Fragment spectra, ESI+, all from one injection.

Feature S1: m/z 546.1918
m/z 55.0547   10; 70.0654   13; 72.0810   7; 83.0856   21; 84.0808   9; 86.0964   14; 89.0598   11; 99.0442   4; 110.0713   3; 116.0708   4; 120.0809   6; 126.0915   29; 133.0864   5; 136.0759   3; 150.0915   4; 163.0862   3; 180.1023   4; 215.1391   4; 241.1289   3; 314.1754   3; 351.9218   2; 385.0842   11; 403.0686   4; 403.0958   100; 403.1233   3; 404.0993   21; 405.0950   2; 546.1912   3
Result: By mass alone: 126.0915 C7H12NO+, 120.0809 C8H10N+, 89.0598 C4H9O2+, 86.0964 C5H12N+, 84.0808 C5H10N+, 83.0856 C6H11+, 72.0810 C4H10N+, 70.0654 C4H8N+, 55.0547 C4H7+. tR 165 s.

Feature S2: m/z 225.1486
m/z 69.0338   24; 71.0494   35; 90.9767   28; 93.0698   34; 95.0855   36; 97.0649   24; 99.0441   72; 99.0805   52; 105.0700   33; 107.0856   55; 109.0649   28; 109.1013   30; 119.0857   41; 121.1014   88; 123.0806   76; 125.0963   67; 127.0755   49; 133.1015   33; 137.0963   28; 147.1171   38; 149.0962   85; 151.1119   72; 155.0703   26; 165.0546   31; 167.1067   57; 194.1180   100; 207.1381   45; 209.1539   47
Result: Likely formula C13H20O3 ([M+H]+, ion C13H21O3+). tR 165 s.
Annotated peaks: 207.1381: C13H19O2+ (loss of H2O) | 167.1067: C10H15O2+ (loss of C3H6O) | 155.0703: C8H11O3+ (loss of C5H10) | 151.1119: C10H15O+ (loss of C3H6O2) | 149.0962: C10H13O+ (loss of C3H8O2) | 147.1171: C11H15+ (loss of C2H6O3) | 137.0963: C9H13O+ (loss of C4H8O2) | 133.1015: C10H13+ (loss of C3H8O3) | 127.0755: C7H11O2+ (loss of C6H10O) | 125.0963: C8H13O+ (loss of C5H8O2) | 123.0806: C8H11O+ (loss of C5H10O2) | 121.1014: C9H13+ (loss of C4H8O3) | 119.0857: C9H11+ (loss of C4H10O3) | 109.1013: C8H13+ (loss of C5H8O3) | 109.0649: C7H9O+ (loss of C6H12O2) | 107.0856: C8H11+ (loss of C5H10O3) | 105.0700: C8H9+ (loss of C5H12O3) | 99.0805: C6H11O+ (loss of C7H10O2) | 99.0441: C5H7O2+ (loss of C8H14O) | 97.0649: C6H9O+ (loss of C7H12O2) | 95.0855: C7H11+ (loss of C6H10O3) | 93.0698: C7H9+ (loss of C6H12O3) | 71.0494: C4H7O+ (loss of C9H14O2) | 69.0338: C4H5O+ (loss of C9H16O2)

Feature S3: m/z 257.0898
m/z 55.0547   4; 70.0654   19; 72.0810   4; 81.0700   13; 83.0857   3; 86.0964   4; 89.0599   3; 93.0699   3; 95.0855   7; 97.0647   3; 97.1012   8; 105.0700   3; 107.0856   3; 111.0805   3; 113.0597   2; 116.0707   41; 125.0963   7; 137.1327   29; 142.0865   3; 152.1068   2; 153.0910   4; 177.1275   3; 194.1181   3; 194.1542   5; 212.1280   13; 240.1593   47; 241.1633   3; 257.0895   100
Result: The ion is C12H14N2NaO3+. This ion alone may not settle the call. tR 166 s.

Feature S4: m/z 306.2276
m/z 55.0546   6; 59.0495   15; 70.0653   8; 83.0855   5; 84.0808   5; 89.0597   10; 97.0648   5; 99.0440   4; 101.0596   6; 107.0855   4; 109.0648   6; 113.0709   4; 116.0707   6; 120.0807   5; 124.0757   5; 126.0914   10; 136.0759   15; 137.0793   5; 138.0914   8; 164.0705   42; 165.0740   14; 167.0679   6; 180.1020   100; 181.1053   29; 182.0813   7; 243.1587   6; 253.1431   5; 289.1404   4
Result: Best ion formula, uncertain: C15H32NO5+. This scan alone may not settle the call. Some main peaks are unassigned, so the spectrum may be mixed. tR 167 s.

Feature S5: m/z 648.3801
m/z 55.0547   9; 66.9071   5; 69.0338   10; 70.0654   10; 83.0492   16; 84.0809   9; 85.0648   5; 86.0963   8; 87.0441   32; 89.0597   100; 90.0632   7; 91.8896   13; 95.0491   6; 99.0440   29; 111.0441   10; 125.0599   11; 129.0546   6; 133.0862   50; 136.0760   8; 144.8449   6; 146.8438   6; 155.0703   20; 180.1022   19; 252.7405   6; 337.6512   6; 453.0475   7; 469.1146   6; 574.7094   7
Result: Likely formula C28H54O15 ([M+NH4]+, ion C28H58NO15+). tR 168 s.
Annotated peaks: 180.1022: C10H14NO2+ | 155.0703: C8H11O3+ | 133.0862: C6H13O3+ | 129.0546: C6H9O3+ | 125.0599: C7H9O2+ | 111.0441: C6H7O2+ | 99.0440: C5H7O2+ | 95.0491: C6H7O+ | 89.0597: C4H9O2+ | 87.0441: C4H7O2+ | 85.0648: C5H9O+ | 83.0492: C5H7O+ | 69.0338: C4H5O+ | 55.0547: C4H7+

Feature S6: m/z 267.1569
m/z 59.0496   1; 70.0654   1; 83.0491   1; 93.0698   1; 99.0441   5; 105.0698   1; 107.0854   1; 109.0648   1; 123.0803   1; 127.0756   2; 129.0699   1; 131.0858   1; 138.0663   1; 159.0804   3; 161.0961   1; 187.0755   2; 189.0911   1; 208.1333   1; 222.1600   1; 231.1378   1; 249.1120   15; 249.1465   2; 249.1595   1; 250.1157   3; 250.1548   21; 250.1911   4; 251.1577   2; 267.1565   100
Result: Best ion formula, uncertain: C13H24NaO4+. tR 169 s.
Annotated peaks: 267.1565: C13H24NaO4+ precursor | 249.1465: C13H22NaO3+ (loss of H2O) | 161.0961: C11H13O+ (loss of C2H11NaO3) | 131.0858: C10H11+ (loss of C3H13NaO4) | 129.0699: C10H9+ (loss of C3H15NaO4) | 127.0756: C7H11O2+ (loss of C6H13NaO2) | 123.0803: C8H11O+ (loss of C5H13NaO3) | 109.0648: C7H9O+ (loss of C6H15NaO3) | 107.0854: C8H11+ (loss of C5H13NaO4) | 105.0698: C8H9+ (loss of C5H15NaO4) | 99.0441: C5H7O2+ (loss of C8H17NaO2) | 93.0698: C7H9+ (loss of C6H15NaO4) | 83.0491: C5H7O+ (loss of C8H17NaO3) | 59.0496: C3H7O+

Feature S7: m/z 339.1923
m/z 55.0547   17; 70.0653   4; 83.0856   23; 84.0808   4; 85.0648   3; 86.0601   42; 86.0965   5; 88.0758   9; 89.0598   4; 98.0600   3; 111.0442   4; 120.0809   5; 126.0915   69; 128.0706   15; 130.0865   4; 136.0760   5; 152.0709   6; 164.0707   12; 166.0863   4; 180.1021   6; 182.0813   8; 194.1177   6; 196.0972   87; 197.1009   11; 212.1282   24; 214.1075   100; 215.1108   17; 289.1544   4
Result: Best ion formula, uncertain: C17H27N2O5+. This ion alone may not settle the call. tR 169 s.
Annotated peaks: 214.1075: C10H16NO4+ (loss of C7H11NO) | 212.1282: C11H18NO3+ (loss of C6H9NO2) | 196.0972: C10H14NO3+ (loss of C7H13NO2) | 194.1177: C11H16NO2+ (loss of C6H11NO3) | 182.0813: C9H12NO3+ (loss of C8H15NO2) | 180.1021: C10H14NO2+ (loss of C7H13NO3) | 164.0707: C9H10NO2+ (loss of C8H17NO3) | 152.0709: C8H10NO2+ (loss of C9H17NO3) | 136.0760: C8H10NO+ | 130.0865: C6H12NO2+ | 128.0706: C6H10NO2+ | 126.0915: C7H12NO+ | 120.0809: C8H10N+ | 111.0442: C6H7O2+ | 88.0758: C4H10NO+ | 86.0965: C5H12N+ | 86.0601: C4H8NO+ | 83.0856: C6H11+ | 55.0547: C4H7+

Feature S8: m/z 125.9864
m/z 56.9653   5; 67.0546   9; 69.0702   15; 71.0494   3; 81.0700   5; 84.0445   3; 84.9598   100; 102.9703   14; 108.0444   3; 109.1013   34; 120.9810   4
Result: Probably not a sample metabolite as such: calcium adduct ion, CaC3H4NO2+. tR 170 s.

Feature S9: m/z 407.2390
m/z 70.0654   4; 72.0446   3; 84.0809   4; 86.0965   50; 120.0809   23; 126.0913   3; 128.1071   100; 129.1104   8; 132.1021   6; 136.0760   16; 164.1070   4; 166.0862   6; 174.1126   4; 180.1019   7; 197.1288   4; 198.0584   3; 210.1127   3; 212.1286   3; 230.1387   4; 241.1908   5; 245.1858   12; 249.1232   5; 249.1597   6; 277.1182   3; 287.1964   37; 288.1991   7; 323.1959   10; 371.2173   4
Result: Losses from the precursor: C6H10O5 to 245.1858. By mass alone: 136.0760 C8H10NO+, 132.1021 C6H14NO2+, 128.1071 C7H14NO+, 120.0809 C8H10N+, 86.0965 C5H12N+. Possible markers: 136.0760 (tyrosine immonium), 120.0809 (phenylalanine immonium), 86.0965 (leucine or isoleucine immonium). Ranked ion formulas (unconfirmed): C18H35N2O8+ 0.48. tR 170 s.

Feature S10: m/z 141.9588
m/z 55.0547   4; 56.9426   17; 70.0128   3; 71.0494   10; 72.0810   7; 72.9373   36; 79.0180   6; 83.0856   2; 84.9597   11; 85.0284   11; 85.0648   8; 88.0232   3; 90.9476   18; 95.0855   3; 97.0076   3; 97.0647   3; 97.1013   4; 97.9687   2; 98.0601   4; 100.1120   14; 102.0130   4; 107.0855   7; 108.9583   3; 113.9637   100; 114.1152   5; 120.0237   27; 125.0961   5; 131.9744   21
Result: Likely inorganic or metal-containing ion. tR 170 s.

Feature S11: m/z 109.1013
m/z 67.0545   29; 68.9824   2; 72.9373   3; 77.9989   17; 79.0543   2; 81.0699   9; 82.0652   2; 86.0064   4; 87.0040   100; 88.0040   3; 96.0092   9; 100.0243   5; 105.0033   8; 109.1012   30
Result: The ion is C8H13+. This scan alone may not settle the call. Some main peaks are unassigned, so the spectrum may be mixed. tR 172 s.

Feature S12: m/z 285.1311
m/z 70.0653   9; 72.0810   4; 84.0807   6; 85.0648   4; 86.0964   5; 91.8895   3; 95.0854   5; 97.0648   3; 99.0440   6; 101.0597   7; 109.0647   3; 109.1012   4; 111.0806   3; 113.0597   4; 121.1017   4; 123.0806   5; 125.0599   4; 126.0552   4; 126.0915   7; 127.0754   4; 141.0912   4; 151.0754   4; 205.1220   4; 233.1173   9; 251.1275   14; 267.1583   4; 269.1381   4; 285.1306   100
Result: By mass alone: 141.0912 C8H13O2+, 127.0754 C7H11O2+, 126.0915 C7H12NO+, 126.0552 C6H8NO2+, 123.0806 C8H11O+, 121.1017 C9H13+, 113.0597 C6H9O2+, 111.0806 C7H11O+, 109.1012 C8H13+, 109.0647 C7H9O+, 101.0597 C5H9O2+, 99.0440 C5H7O2+, 97.0648 C6H9O+, 95.0854 C7H11+, 86.0964 C5H12N+, 85.0648 C5H9O+, 84.0807 C5H10N+, 72.0810 C4H10N+, 70.0653 C4H8N+. Possible markers: 86.0964 (leucine or isoleucine immonium), 84.0807 (lysine or pipecolate immonium), 70.0653 (proline immonium). tR 172 s.

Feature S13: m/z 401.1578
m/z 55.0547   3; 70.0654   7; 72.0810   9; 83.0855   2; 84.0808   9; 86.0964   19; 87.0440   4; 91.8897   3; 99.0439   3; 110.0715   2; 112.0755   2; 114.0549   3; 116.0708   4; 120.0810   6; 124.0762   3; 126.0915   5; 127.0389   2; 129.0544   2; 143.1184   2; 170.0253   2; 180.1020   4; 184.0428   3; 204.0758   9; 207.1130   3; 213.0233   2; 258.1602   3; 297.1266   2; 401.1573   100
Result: By mass alone: 143.1184 C7H15N2O+, 127.0389 C6H7O3+, 126.0915 C7H12NO+, 124.0762 C7H10NO+, 120.0810 C8H10N+, 116.0708 C5H10NO2+, 114.0549 C5H8NO2+, 112.0755 C6H10NO+, 110.0715 C5H8N3+, 87.0440 C4H7O2+, 86.0964 C5H12N+, 84.0808 C5H10N+, 83.0855 C6H11+, 72.0810 C4H10N+, 70.0654 C4H8N+, 55.0547 C4H7+. Possible markers: 120.0810 (phenylalanine immonium), 86.0964 (leucine or isoleucine immonium), 84.0808 (lysine or pipecolate immonium). tR 173 s.

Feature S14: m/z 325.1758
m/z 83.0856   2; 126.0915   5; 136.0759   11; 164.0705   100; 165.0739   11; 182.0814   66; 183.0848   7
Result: Best ion formula, uncertain: C16H25N2O5+. This ion alone may not settle the call. tR 174 s.
Annotated peaks: 182.0814: C9H12NO3+ (loss of C7H13NO2) | 164.0705: C9H10NO2+ (loss of C7H15NO3) | 136.0759: C8H10NO+ (loss of C8H15NO4) | 126.0915: C7H12NO+ (loss of C9H13NO4)

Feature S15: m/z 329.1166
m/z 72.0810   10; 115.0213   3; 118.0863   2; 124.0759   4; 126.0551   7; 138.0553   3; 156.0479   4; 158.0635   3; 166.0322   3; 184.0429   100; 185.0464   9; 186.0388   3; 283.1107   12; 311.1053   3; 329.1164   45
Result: Best ion formula, uncertain: C14H21N2O5S+. tR 174 s.
Annotated peaks: 329.1164: C14H21N2O5S+ precursor | 283.1107: C13H19N2O3S+ (loss of CH2O2) | 184.0429: C8H10NO2S+ (loss of C6H11NO3) | 126.0551: C6H8NO2+ | 124.0759: C7H10NO+ | 72.0810: C4H10N+

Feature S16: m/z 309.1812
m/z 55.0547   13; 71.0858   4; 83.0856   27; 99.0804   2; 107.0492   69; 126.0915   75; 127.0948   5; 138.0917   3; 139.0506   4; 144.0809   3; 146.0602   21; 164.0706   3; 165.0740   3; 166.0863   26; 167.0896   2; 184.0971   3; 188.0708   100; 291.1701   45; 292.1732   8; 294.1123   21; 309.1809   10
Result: The ion is C16H25N2O4+. This scan alone may not settle the call. tR 175 s.
Annotated peaks: 309.1809: C16H25N2O4+ precursor | 291.1701: C16H23N2O3+ (loss of H2O) | 166.0863: C9H12NO2+ (loss of C7H13NO2) | 146.0602: C9H8NO+ (loss of C7H17NO3) | 126.0915: C7H12NO+ (loss of C9H13NO3) | 107.0492: C7H7O+ | 83.0856: C6H11+ | 55.0547: C4H7+

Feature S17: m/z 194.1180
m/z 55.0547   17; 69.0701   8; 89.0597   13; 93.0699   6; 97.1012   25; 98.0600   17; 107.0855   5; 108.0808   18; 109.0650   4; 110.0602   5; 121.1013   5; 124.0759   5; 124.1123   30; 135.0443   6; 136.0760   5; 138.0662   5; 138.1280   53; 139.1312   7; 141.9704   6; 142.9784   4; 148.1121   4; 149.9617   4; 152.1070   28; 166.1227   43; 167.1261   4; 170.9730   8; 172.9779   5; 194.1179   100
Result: Best ion formula, uncertain: C11H16NO2+. This scan alone may not settle the call. tR 175 s.
Annotated peaks: 194.1179: C11H16NO2+ precursor | 166.1227: C10H16NO+ (loss of CO) | 152.1070: C9H14NO+ (loss of C2H2O) | 148.1121: C10H14N+ (loss of CH2O2) | 138.1280: C9H16N+ (loss of C2O2) | 136.0760: C8H10NO+ (loss of C3H6O) | 135.0443: C8H7O2+ (loss of C3H9N) | 124.1123: C8H14N+ (loss of C3H2O2) | 124.0759: C7H10NO+ (loss of C4H6O) | 121.1013: C9H13+ (loss of C2H3NO2) | 110.0602: C6H8NO+ (loss of C5H8O) | 109.0650: C7H9O+ (loss of C4H7NO) | 108.0808: C7H10N+ (loss of C4H6O2) | 107.0855: C8H11+ (loss of C3H5NO2) | 98.0600: C5H8NO+ (loss of C6H8O) | 97.1012: C7H13+ (loss of C4H3NO2) | 93.0699: C7H9+ (loss of C4H7NO2) | 69.0701: C5H9+ (loss of C6H7NO2) | 55.0547: C4H7+ (loss of C7H9NO2)

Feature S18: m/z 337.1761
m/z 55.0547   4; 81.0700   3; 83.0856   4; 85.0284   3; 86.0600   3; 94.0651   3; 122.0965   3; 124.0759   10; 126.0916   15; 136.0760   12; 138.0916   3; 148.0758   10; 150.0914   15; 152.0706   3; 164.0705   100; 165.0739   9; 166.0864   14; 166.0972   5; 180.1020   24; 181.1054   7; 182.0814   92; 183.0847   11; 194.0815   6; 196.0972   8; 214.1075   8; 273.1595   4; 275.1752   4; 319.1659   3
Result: Likely formula C17H24N2O5 ([M+H]+, ion C17H25N2O5+). This scan alone may not settle the call. tR 177 s.
Annotated peaks: 273.1595: C16H21N2O2+ (loss of CH2O2 + H2O) | 214.1075: C10H16NO4+ (loss of C7H9NO) | 196.0972: C10H14NO3+ (loss of C7H11NO2) | 194.0815: C10H12NO3+ (loss of C7H13NO2) | 182.0814: C9H12NO3+ (loss of C8H13NO2) | 180.1020: C10H14NO2+ (loss of C7H11NO3) | 166.0864: C9H12NO2+ (loss of C8H13NO3) | 164.0705: C9H10NO2+ (loss of C8H15NO3) | 150.0914: C9H12NO+ (loss of C8H13NO4) | 148.0758: C9H10NO+ (loss of C8H15NO4) | 136.0760: C8H10NO+ | 126.0916: C7H12NO+ | 124.0759: C7H10NO+ | 83.0856: C6H11+ | 55.0547: C4H7+

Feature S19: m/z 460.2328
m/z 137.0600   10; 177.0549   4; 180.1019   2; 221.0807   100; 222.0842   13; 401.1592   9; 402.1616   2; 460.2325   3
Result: Best ion formula, uncertain: C25H34NO7+. tR 178 s.
Possible structures for C25H34NO7 [M]+ (probability): 11% COc1cc(CC(CO)Oc2ccc(C=CC(=O)OCC[N+](C)(C)C)cc2OC)ccc1O (in silico) | 89% none of these
Annotated peaks: 460.2325: C25H34NO7+ precursor | 401.1592: C22H25O7+ (loss of C3H9N) | 221.0807: C12H13O4+ | 177.0549: C10H9O3+ | 137.0600: C8H9O2+
